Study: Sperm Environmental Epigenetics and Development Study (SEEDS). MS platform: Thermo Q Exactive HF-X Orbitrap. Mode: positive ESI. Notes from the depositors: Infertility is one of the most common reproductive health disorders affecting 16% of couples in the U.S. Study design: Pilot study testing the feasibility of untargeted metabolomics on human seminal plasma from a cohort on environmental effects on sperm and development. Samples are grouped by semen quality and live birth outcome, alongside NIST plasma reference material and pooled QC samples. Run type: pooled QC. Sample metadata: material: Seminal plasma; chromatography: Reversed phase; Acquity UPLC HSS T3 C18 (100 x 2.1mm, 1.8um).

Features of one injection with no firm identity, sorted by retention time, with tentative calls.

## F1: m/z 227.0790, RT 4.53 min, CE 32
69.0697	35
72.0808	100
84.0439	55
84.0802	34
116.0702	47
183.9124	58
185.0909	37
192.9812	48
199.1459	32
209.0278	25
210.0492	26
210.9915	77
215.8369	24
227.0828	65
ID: Composition C11H12N2NaO2+; not identified further. This scan alone may not settle the call. The spectrum may be mixed.

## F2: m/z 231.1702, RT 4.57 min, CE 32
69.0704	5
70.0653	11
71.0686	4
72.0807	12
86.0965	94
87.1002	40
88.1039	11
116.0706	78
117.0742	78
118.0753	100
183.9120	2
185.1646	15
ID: Fragments with one fitting formula: 116.0706 C5H10NO2+, 86.0965 C5H12N+, 72.0807 C4H10N+, 70.0653 C4H8N+. Possible markers: 86.0965 (leucine or isoleucine immonium). Formula: undetermined. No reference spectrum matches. The spectrum may be mixed.

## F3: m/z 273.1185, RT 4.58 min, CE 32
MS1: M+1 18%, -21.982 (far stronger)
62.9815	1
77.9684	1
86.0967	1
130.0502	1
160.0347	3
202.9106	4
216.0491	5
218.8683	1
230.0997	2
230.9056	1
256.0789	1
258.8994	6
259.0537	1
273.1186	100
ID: Fragments with one fitting formula: 130.0502 C5H8NO3+, 86.0967 C5H12N+. Possible markers: 86.0967 (leucine or isoleucine immonium). Formula: undetermined. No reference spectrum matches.
